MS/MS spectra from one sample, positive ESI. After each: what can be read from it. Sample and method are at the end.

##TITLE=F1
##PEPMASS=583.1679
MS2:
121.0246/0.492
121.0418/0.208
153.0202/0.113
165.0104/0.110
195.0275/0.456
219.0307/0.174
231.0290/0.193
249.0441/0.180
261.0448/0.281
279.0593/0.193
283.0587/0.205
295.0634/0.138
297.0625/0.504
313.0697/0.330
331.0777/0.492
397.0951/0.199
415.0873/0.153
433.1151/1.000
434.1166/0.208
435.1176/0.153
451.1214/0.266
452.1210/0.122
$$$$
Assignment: Tentative composition C26H31O15+. Elutes at 96 s.
Annotated peaks: 195.0275 = C9H7O5+ | 231.0290 = C12H7O5+ | 249.0441 = C5H13O11+ | 261.0448 = C6H13O11+ | 283.0587 = C16H11O5+ | 295.0634 = C10H15O10+ | 313.0697 = C17H13O6+ | 331.0777 = C17H15O7+ | 397.0951 = C14H21O13+ loss of C12H10O2 | 415.0873 = C17H19O12+ loss of C9H12O3 | 451.1214 = C21H23O11+ loss of C5H8O4

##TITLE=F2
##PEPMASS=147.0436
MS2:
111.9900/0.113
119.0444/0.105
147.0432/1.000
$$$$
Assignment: Tentative composition C9H7O2+. A better scan would help confirm this. Elutes at 63 s.

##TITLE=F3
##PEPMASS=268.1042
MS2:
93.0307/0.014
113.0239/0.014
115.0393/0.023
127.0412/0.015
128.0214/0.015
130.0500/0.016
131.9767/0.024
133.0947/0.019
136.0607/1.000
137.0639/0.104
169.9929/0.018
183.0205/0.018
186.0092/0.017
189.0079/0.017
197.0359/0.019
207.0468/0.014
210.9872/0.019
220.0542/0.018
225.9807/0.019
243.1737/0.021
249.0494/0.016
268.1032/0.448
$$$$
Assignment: Ion C10H14N5O4+, likely [M+H]+ of C10H13N5O4; structure open. Class: Purine nucleosides. Elutes at 32 s.
Ranked candidates for C10H13N5O4 [M+H]+: Adenosine, Nc1ncnc2c1ncn2C1OC(CO)C(O)C1O (0.24) | other (0.76)

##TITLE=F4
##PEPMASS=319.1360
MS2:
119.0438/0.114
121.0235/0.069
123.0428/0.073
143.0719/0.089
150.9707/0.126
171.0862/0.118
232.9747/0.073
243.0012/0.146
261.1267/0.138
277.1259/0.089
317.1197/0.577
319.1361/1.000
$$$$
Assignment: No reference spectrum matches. No formula scored well. Losses from the precursor: C2H2O to 277.1259. Elutes at 91 s.

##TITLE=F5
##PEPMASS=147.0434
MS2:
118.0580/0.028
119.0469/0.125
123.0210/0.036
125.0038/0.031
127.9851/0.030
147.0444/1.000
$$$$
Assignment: Ion formula C9H7O2+; adduct and structure open. A better scan would help confirm this. Elutes at 75 s.

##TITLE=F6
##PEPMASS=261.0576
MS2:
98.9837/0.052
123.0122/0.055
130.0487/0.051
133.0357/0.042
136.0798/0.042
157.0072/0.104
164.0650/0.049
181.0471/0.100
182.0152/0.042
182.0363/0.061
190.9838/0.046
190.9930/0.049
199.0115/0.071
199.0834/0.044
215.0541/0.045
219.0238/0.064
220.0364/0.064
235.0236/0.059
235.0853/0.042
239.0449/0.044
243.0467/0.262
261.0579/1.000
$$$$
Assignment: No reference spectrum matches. No formula scored well. Losses from the precursor: H2O to 243.0467. Elutes at 21 s.

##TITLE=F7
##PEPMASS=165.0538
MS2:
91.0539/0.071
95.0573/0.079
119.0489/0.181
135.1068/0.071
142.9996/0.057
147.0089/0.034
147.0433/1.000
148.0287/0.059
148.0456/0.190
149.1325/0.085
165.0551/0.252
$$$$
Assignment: Ion formula C9H9O3+; adduct and structure open. Class: Cinnamic acids and derivatives. A better scan would help confirm this. Elutes at 88 s.
Annotated peaks: 91.0539 = C7H7+ loss of C2H2O3 | 119.0489 = C8H7O+ loss of CH2O2 | 147.0433 = C9H7O2+ loss of H2O | 165.0551 = precursor

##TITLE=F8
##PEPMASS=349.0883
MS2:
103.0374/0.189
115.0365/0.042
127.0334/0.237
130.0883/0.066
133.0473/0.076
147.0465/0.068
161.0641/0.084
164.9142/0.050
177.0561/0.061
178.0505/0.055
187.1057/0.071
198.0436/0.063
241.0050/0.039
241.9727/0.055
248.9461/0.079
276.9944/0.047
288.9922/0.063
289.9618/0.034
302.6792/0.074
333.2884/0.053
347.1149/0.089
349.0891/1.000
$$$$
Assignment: Tentative composition C15H18NaO8+. A better scan would help confirm this. Elutes at 89 s.

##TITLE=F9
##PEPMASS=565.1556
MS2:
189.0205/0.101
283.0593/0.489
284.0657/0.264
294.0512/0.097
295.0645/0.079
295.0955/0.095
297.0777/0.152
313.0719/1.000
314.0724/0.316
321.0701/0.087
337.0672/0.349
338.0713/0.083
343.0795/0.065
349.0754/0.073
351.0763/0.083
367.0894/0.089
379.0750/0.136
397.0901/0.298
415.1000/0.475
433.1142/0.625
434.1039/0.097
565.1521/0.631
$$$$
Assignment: Tentatively O=c1cc(-c2ccc(O)cc2)oc2c(C3OC(CO)C(O)C(O)C3OC3OC(CO)C(O)C3O)c(O)cc(O)c12 or a related isomer (C26H28O14, [M+H]+). Elutes at 105 s.
Annotated peaks: 283.0593 = C16H11O5+ | 295.0645 = C10H15O10+ | 295.0955 = C18H15O4+ | 313.0719 = C17H13O6+ | 337.0672 = C19H13O6+ | 343.0795 = C18H15O7+ | 349.0754 = C13H17O11+ | 351.0763 = C9H19O14+ | 397.0901 = C21H17O8+ loss of C5H12O6 | 415.1000 = C21H19O9+ loss of C5H10O5 | 433.1142 = C21H21O10+ loss of C5H8O4 | 565.1521 = precursor
Ranked candidates for C26H28O14 [M+H]+: Isovitexin 2''-O-arabinoside, O=c1cc(-c2ccc(O)cc2)oc2cc(O)c(C3OC(CO)C(O)C(O)C3OC3OCC(O)C(O)C3O)c(O)c12 (0.10) | O=c1cc(-c2ccc(O)cc2)oc2c(C3OC(CO)C(O)C(O)C3OC3OCC(O)C(O)C3O)c(O)cc(O)c12 (0.06) | O=c1cc(-c2ccc(O)cc2)oc2c(C3OC(CO)C(O)C(O)C3OC3OC(CO)C(O)C3O)c(O)cc(O)c12 (0.04) | other (0.80)

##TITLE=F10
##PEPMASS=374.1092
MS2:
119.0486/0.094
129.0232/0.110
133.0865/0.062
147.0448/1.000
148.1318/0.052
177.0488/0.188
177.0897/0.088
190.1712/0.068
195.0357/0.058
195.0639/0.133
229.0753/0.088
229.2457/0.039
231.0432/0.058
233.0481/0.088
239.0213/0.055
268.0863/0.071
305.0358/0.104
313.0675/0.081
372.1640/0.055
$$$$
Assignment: Tentative composition C15H20NO10+. Another ion of the same compound would help confirm this. Elutes at 94 s.
Annotated peaks: 119.0486 = C8H7O+ | 133.0865 = C6H13O3+ | 147.0448 = C9H7O2+ | 177.0897 = C11H13O2+ loss of C4H7NO8 | 195.0639 = C10H11O4+ loss of C5H9NO6 | 233.0481 = C5H13O10+ loss of C10H7N

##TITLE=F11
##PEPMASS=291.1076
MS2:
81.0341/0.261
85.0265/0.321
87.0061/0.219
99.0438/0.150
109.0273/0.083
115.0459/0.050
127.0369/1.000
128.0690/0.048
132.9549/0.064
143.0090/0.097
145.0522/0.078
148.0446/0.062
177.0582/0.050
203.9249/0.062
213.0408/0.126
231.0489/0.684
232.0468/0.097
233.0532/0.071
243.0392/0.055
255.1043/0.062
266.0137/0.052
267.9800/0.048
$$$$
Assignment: Tentative composition C12H19O8+. A better scan would help confirm this. Elutes at 80 s.

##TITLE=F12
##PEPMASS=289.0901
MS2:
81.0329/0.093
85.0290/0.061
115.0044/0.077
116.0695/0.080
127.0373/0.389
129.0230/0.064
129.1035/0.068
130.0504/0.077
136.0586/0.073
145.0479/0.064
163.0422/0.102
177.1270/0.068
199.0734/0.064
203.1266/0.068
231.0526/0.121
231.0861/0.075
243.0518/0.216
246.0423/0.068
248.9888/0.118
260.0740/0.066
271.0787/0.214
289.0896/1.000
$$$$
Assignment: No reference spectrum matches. No formula scored well. Losses from the precursor: H2O to 271.0787, C6H10O5 to 127.0373. Elutes at 72 s.

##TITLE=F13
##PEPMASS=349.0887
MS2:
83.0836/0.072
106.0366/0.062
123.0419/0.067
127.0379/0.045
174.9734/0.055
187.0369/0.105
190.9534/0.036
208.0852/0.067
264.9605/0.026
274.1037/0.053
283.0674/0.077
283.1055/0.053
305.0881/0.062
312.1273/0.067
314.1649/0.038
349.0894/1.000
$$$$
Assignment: Tentative composition C15H18NaO8+. A better scan would help confirm this. Elutes at 90 s.

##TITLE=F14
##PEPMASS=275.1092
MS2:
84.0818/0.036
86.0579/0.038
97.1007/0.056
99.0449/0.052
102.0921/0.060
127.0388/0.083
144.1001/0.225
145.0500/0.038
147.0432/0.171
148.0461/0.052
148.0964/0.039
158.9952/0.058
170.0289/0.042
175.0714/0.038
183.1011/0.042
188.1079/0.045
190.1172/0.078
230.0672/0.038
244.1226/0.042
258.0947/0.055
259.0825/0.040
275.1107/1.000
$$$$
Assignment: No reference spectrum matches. No formula scored well. Elutes at 78 s.

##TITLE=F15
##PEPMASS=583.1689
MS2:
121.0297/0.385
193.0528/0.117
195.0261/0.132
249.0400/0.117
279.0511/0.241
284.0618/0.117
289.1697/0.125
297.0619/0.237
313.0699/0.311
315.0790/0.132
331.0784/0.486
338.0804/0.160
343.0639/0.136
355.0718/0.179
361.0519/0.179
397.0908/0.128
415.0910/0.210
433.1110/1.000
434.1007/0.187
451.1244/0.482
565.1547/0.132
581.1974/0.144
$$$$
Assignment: Ion C26H31O15+, likely [M+H]+ of C26H30O15; structure open. A better scan would help confirm this. Elutes at 94 s.
Annotated peaks: 249.0400 = C12H9O6+ | 279.0511 = C13H11O7+ | 297.0619 = C13H13O8+ | 313.0699 = C17H13O6+ | 331.0784 = C17H15O7+ | 343.0639 = C14H15O10+ | 355.0718 = C8H19O15+ | 361.0519 = C17H13O9+ | 433.1110 = C21H21O10+ loss of C5H10O5 | 451.1244 = C21H23O11+ loss of C5H8O4 | 565.1547 = C26H29O14+ loss of H2O

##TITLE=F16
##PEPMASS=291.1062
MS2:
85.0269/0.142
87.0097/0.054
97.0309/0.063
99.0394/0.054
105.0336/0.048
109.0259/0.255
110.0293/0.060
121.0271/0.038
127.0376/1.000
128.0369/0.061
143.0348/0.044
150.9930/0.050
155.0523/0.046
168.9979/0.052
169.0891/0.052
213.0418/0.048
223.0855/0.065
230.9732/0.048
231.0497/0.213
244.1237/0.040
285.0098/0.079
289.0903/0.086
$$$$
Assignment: Tentative composition C12H19O8+. A better scan would help confirm this. Elutes at 82 s.
Annotated peaks: 85.0269 = C4H5O2+ | 105.0336 = C7H5O+ loss of C5H14O7 | 127.0376 = C6H7O3+ loss of C6H12O5 | 143.0348 = C6H7O4+ loss of C6H12O4 | 168.9979 = C3H5O8+ loss of C9H14 | 231.0497 = C9H11O7+ loss of C3H8O

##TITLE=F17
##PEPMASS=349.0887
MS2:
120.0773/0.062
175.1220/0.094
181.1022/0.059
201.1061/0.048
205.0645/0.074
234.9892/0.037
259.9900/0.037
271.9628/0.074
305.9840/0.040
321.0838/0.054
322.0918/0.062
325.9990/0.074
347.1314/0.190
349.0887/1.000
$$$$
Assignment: Tentative composition C15H18NaO8+. A better scan would help confirm this. Elutes at 83 s.

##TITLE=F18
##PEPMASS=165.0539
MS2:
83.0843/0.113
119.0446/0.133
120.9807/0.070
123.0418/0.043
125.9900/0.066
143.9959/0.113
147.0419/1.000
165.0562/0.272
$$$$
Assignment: Ion formula C9H9O3+; adduct and structure open. A better scan would help confirm this. Elutes at 86 s.

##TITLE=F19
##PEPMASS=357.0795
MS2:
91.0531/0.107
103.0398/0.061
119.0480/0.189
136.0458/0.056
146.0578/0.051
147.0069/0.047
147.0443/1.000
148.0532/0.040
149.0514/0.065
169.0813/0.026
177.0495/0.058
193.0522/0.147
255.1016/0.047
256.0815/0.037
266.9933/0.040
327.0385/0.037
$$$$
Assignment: [M+H]+ of C15H16O10, probably Coumaroyl + C6H9O8, O=C(C=Cc1ccc(O)cc1)OC(C(=O)O)C(O)C(O)C(O)C(=O)O. A better scan would help confirm this. Elutes at 93 s.
Annotated peaks: 91.0531 = C7H7+ benzyl/tropylium | 103.0398 = C4H7O3+ | 119.0480 = C8H7O+ | 147.0443 = C9H7O2+ coumaroyl acylium
Ranked candidates for C15H16O10 [M+H]+: Coumaroyl + C6H9O8, O=C(C=Cc1ccc(O)cc1)OC(C(=O)O)C(O)C(O)C(O)C(=O)O (0.74) | other (0.26)

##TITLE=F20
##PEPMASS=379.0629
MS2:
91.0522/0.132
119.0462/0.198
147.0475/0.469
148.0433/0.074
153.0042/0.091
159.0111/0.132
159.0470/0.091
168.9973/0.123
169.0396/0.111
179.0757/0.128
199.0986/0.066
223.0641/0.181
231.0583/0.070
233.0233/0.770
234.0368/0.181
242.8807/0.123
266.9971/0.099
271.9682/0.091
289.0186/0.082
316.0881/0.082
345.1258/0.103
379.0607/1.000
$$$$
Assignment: Tentative composition C15H16NaO10+. A better scan would help confirm this. Much of the strong signal is not assigned to this ion. Elutes at 85 s.

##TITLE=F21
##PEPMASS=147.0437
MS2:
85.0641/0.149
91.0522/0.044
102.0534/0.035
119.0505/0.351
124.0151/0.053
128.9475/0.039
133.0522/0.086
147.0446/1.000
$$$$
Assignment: Ion formula C9H7O2+; adduct and structure open. A better scan would help confirm this. Elutes at 74 s.

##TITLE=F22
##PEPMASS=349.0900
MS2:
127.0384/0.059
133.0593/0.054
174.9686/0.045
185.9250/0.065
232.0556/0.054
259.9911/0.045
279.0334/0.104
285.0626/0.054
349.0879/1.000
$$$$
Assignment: Tentative composition C15H18NaO8+. A better scan would help confirm this. Elutes at 84 s.

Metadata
Organism or sample type: Citrus medica
MS platform: maXis 4G
Run details: material: leaf; extract: ethanol; strain: Citron
Dataset: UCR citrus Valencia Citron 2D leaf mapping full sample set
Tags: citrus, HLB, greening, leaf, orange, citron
